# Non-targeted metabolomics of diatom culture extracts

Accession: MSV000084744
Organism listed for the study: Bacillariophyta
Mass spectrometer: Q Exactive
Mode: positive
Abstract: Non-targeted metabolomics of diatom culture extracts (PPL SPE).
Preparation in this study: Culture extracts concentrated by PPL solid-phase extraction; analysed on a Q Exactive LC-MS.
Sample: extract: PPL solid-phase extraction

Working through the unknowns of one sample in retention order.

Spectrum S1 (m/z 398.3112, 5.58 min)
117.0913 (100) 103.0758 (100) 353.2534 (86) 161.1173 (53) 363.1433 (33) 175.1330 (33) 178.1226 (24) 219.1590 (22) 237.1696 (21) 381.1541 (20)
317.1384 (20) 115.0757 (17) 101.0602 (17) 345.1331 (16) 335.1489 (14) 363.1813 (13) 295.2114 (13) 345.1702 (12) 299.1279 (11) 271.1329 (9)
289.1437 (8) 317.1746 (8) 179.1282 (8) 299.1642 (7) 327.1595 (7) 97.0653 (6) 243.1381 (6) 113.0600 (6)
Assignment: Ion formula probably C19H44NO7+.
Assigned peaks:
- m/z 353.2534 C17H37O7+ (C2H7N lost)
- m/z 237.1696 C11H25O5+
- m/z 178.1226 C11H16NO+
- m/z 175.1330 C9H19O3+
- m/z 161.1173 C8H17O3+
- m/z 117.0913 C6H13O2+
- m/z 115.0757 C6H11O2+
- m/z 113.0600 C6H9O2+
- m/z 103.0758 C5H11O2+
- m/z 101.0602 C5H9O2+
- m/z 97.0653 C6H9O+

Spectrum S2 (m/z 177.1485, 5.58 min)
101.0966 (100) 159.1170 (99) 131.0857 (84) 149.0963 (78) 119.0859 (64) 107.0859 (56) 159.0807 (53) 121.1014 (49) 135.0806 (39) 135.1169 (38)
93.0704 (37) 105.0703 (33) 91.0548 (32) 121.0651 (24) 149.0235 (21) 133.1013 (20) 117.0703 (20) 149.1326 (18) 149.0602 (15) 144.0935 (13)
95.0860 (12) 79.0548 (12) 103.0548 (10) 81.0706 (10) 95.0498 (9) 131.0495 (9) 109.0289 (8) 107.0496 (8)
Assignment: Likely formula C9H20O3 ([M+H]+, ion C9H21O3+).

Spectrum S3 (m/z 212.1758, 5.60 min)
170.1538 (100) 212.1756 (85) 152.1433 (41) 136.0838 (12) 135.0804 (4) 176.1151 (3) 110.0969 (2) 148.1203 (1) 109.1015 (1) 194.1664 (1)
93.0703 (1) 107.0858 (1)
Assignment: Likely formula C11H21N3O ([M+H]+, ion C11H22N3O+).
Assigned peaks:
- m/z 212.1756 precursor
- m/z 170.1538 C10H20NO+ (CH2N2 lost)
- m/z 152.1433 C10H18N+ (CH4N2O lost)

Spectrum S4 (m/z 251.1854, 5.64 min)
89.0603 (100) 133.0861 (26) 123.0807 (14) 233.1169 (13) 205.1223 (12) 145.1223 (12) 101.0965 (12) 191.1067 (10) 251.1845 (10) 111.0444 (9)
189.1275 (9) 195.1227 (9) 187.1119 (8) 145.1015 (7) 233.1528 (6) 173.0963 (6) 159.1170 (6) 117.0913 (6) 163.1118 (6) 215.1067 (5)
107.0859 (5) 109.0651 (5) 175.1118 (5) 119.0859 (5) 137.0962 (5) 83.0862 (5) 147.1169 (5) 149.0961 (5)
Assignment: [M+H]+ of C12H26O5; a weak lead is Tetraethyleneglycol monobutyl ether, CCCCOCCOCCOCCOCCO or something close to it.
Assigned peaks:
- m/z 251.1845 precursor
- m/z 195.1227 C8H19O5+ (C4H8 lost)
- m/z 163.1118 C11H15O+ (CH12O4 lost)
- m/z 149.0961 C10H13O+
- m/z 147.1169 C11H15+
- m/z 145.1223 C8H17O2+
- m/z 137.0962 C9H13O+
- m/z 133.0861 C6H13O3+
- m/z 119.0859 C9H11+
- m/z 117.0913 C6H13O2+
- m/z 111.0444 C6H7O2+
- m/z 109.0651 C7H9O+
- m/z 107.0859 C8H11+
- m/z 101.0965 C6H13O+
- m/z 89.0603 C4H9O2+
- m/z 83.0862 C6H11+
Ranked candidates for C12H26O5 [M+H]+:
- Tetraethyleneglycol monobutyl ether, CCCCOCCOCCOCCOCCO 41%
- not listed 59%

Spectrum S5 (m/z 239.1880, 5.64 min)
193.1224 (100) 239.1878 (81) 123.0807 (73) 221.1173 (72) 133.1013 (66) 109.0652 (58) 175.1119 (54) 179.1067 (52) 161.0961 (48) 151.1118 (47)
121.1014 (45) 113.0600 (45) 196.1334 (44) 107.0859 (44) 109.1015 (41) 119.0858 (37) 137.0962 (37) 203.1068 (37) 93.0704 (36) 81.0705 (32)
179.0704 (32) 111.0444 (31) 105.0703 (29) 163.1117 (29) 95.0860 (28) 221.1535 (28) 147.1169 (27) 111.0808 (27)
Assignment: No confident formula. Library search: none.

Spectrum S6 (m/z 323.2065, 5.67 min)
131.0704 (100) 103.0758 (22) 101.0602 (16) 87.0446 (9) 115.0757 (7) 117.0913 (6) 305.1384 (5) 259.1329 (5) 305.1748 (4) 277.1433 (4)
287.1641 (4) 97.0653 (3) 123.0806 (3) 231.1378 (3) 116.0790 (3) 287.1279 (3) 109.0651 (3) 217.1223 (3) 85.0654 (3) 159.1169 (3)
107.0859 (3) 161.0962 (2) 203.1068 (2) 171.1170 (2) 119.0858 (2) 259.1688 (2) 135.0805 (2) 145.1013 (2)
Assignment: Likely formula C15H30O7 ([M+H]+, ion C15H31O7+).
Assigned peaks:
- m/z 131.0704 C6H11O3+
- m/z 117.0913 C6H13O2+
- m/z 115.0757 C6H11O2+
- m/z 103.0758 C5H11O2+
- m/z 101.0602 C5H9O2+
- m/z 87.0446 C4H7O2+

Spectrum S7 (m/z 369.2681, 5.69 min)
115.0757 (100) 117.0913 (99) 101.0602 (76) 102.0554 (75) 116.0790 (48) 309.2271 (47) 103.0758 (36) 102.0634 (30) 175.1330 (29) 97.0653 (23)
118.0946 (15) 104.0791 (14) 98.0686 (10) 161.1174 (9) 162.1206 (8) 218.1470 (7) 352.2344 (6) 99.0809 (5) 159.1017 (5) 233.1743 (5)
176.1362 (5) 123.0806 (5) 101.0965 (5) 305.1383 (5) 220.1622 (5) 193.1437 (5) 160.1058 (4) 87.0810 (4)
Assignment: Ion formula probably C17H38NO7+. The selected precursor is its M+1 isotope peak.

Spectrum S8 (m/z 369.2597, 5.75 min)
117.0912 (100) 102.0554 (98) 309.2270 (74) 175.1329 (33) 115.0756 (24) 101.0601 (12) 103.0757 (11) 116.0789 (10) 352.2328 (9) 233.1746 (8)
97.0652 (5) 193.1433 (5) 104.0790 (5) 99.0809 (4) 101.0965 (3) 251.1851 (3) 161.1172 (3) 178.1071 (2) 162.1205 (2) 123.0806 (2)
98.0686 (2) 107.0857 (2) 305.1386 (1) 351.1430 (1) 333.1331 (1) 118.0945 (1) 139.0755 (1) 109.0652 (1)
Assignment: Likely formula C16H33NO7 ([M+NH4]+, ion C16H37N2O7+).
Assigned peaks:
- m/z 233.1746 C12H25O4+
- m/z 193.1433 C9H21O4+
- m/z 175.1329 C9H19O3+
- m/z 117.0912 C6H13O2+
- m/z 115.0756 C6H11O2+
- m/z 103.0757 C5H11O2+
- m/z 102.0554 C4H8NO2+
- m/z 101.0601 C5H9O2+
- m/z 97.0652 C6H9O+

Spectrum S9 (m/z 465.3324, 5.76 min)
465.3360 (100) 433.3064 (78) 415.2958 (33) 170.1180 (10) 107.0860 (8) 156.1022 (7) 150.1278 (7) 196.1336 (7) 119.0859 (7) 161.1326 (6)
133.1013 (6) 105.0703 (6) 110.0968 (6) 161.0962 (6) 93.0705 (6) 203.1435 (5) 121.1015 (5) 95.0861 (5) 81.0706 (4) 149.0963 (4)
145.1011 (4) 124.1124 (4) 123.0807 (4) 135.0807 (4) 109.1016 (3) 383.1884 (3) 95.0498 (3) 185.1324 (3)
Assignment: Likely formula C26H44N2O5 ([M+H]+, ion C26H45N2O5+).
Assigned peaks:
- m/z 465.3360 precursor
- m/z 433.3064 C25H41N2O4+ (CH4O lost)
- m/z 415.2958 C25H39N2O3+ (CH6O2 lost)
- m/z 203.1435 C14H19O+
- m/z 196.1336 C11H18NO2+
- m/z 170.1180 C9H16NO2+
- m/z 161.1326 C12H17+
- m/z 161.0962 C11H13O+
- m/z 156.1022 C8H14NO2+
- m/z 150.1278 C10H16N+
- m/z 149.0963 C10H13O+
- m/z 145.1011 C11H13+
- m/z 135.0807 C9H11O+
- m/z 133.1013 C10H13+
- m/z 124.1124 C8H14N+
- m/z 119.0859 C9H11+
- m/z 110.0968 C7H12N+
- m/z 109.1016 C8H13+
- m/z 107.0860 C8H11+
- m/z 105.0703 C8H9+
- m/z 95.0861 C7H11+
- m/z 95.0498 C6H7O+
- m/z 93.0705 C7H9+
- m/z 81.0706 C6H9+

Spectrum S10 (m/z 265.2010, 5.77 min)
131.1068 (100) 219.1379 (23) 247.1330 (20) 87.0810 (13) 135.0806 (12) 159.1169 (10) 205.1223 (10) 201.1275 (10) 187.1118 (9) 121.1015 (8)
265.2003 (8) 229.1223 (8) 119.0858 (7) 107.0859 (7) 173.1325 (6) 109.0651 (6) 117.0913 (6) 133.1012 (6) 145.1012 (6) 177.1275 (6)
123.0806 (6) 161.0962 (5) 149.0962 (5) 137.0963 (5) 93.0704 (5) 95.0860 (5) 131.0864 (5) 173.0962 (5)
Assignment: Ion formula probably C13H29O5+. This spectrum alone may not be enough to confirm it.
Assigned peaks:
- m/z 265.2003 precursor
- m/z 177.1275 C12H17O+ (CH12O4 lost)
- m/z 149.0962 C10H13O+
- m/z 145.1012 C11H13+
- m/z 137.0963 C9H13O+
- m/z 135.0806 C9H11O+
- m/z 133.1012 C10H13+
- m/z 131.1068 C7H15O2+
- m/z 131.0864 C10H11+
- m/z 119.0858 C9H11+
- m/z 117.0913 C6H13O2+
- m/z 109.0651 C7H9O+
- m/z 107.0859 C8H11+
- m/z 95.0860 C7H11+
- m/z 93.0704 C7H9+
- m/z 87.0810 C5H11O+
Ranked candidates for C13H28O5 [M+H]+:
- 1-[2-[2-(2-butoxyethoxy)ethoxy]ethoxy]propan-2-ol, CCCCOCCOCCOCCOCC(C)O 12%
- 3-[2-[2-(2-butoxyethoxy)ethoxy]ethoxy]propan-1-ol, CCCCOCCOCCOCCOCCCO (in silico) 3%
- not listed 85%

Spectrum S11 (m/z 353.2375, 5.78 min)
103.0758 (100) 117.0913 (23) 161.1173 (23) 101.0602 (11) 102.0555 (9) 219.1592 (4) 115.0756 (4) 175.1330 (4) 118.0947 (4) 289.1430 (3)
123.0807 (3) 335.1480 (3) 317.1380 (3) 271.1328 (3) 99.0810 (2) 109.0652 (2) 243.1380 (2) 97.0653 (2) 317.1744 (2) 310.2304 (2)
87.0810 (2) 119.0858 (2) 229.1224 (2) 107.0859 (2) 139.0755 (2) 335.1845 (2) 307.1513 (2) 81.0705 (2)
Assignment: Ion formula probably C16H34NO7+. The selected precursor is its M+1 isotope peak.

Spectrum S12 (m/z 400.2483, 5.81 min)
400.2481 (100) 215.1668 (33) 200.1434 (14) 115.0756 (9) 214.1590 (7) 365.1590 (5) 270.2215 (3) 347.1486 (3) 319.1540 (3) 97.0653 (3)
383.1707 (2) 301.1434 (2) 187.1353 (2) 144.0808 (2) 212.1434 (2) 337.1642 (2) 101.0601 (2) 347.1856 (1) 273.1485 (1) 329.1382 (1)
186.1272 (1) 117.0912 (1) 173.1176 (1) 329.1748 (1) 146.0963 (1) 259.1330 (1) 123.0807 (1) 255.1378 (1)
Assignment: Ion formula probably C24H34NO4+.
Assigned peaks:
- m/z 400.2481 precursor
- m/z 215.1668 C15H21N+•
- m/z 214.1590 C15H20N+
- m/z 212.1434 C15H18N+
- m/z 200.1434 C14H18N+
- m/z 144.0808 C10H10N+
- m/z 115.0756 C6H11O2+
- m/z 101.0601 C5H9O2+
- m/z 97.0653 C6H9O+

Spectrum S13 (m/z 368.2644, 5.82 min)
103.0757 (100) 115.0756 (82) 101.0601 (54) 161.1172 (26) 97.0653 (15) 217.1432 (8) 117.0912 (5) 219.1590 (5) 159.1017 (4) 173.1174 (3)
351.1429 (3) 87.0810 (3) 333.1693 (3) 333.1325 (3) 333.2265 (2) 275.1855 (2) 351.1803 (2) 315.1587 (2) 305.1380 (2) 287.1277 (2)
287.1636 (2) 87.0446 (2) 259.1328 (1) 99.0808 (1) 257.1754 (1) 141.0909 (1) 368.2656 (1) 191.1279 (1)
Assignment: Likely formula C17H34O7 ([M+NH4]+, ion C17H38NO7+).
Assigned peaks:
- m/z 368.2656 precursor
- m/z 219.1590 C11H23O4+
- m/z 161.1172 C8H17O3+
- m/z 117.0912 C6H13O2+
- m/z 115.0756 C6H11O2+
- m/z 103.0757 C5H11O2+
- m/z 101.0601 C5H9O2+
- m/z 97.0653 C6H9O+

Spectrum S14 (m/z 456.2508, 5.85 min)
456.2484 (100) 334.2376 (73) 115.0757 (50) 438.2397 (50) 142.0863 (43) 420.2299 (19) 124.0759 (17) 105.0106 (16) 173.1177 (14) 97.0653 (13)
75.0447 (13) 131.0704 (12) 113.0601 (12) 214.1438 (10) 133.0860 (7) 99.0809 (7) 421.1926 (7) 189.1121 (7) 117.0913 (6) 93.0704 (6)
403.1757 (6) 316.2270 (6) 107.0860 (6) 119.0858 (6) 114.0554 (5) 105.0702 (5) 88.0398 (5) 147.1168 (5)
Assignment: Mass differences fit 2 H2O to 420.2299. Fragments with one fitting formula: 173.1177 C9H17O3+, 147.1168 C11H15+, 142.0863 C7H12NO2+, 133.0860 C6H13O3+, 131.0704 C6H11O3+, 124.0759 C7H10NO+, 119.0858 C9H11+, 117.0913 C6H13O2+, 115.0757 C6H11O2+, 114.0554 C5H8NO2+, 113.0601 C6H9O2+, 107.0860 C8H11+, 105.0702 C8H9+, 99.0809 C6H11O+, 97.0653 C6H9O+, 93.0704 C7H9+, 88.0398 C3H6NO2+, 75.0447 C3H7O2+. No confident formula. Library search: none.

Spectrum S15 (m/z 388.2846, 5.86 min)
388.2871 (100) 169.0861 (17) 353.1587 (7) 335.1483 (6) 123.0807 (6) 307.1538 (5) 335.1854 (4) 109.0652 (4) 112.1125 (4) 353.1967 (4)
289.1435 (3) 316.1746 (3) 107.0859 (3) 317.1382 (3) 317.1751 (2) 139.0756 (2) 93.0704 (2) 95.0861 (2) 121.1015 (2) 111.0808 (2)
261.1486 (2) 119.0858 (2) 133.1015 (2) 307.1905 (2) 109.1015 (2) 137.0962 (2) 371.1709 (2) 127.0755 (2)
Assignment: Ion formula probably C24H38NO3+. This spectrum alone may not be enough to confirm it.
Assigned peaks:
- m/z 388.2871 precursor
- m/z 261.1486 C16H21O3+
- m/z 169.0861 C9H13O3+
- m/z 139.0756 C8H11O2+
- m/z 137.0962 C9H13O+
- m/z 133.1015 C10H13+
- m/z 127.0755 C7H11O2+
- m/z 119.0858 C9H11+
- m/z 112.1125 C7H14N+
- m/z 111.0808 C7H11O+
- m/z 109.1015 C8H13+
- m/z 109.0652 C7H9O+
- m/z 107.0859 C8H11+
- m/z 95.0861 C7H11+
- m/z 93.0704 C7H9+

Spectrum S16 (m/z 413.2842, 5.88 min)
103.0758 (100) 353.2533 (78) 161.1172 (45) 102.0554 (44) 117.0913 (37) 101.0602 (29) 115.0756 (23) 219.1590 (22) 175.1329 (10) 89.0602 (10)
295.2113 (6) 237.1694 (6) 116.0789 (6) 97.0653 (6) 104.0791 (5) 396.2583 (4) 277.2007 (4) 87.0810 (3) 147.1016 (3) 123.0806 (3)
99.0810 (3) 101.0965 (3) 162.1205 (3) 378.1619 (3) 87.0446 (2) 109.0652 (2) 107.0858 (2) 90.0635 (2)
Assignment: Fragments with one fitting formula: 161.1172 C8H17O3+, 117.0913 C6H13O2+, 115.0756 C6H11O2+, 103.0758 C5H11O2+, 102.0554 C4H8NO2+, 101.0602 C5H9O2+, 97.0653 C6H9O+, 89.0602 C4H9O2+. No confident formula. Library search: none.

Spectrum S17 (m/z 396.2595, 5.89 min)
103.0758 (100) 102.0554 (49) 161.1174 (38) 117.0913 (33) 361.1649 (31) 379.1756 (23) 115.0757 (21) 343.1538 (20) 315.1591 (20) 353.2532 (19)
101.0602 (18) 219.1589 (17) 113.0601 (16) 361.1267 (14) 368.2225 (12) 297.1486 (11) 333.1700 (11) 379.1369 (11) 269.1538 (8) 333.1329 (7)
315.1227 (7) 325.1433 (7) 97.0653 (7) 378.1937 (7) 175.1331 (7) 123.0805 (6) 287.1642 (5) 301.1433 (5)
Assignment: Fragments with one fitting formula: 161.1174 C8H17O3+, 117.0913 C6H13O2+, 115.0757 C6H11O2+, 113.0601 C6H9O2+, 103.0758 C5H11O2+, 102.0554 C4H8NO2+, 101.0602 C5H9O2+, 97.0653 C6H9O+. Candidate ion formulas, none certain: C18H38NO8+ (45% of fragment height). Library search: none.

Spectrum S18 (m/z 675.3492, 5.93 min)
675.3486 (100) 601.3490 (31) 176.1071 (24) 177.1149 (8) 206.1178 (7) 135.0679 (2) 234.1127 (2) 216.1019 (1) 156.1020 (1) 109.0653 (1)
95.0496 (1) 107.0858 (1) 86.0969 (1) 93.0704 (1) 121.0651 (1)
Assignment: Candidate ion formulas, none certain: C35H51N2O11+ (96% of fragment height). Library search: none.

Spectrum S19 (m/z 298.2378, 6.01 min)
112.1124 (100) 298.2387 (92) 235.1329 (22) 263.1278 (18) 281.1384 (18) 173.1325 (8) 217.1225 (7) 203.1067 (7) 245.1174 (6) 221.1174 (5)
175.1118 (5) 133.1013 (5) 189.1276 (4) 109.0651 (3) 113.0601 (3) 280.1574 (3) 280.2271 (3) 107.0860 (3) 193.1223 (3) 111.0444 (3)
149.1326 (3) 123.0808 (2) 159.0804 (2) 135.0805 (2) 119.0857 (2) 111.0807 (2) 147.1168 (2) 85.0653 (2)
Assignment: Ion formula probably C17H32NO3+.
Assigned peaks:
- m/z 298.2387 precursor
- m/z 133.1013 C10H13+
- m/z 112.1124 C7H14N+
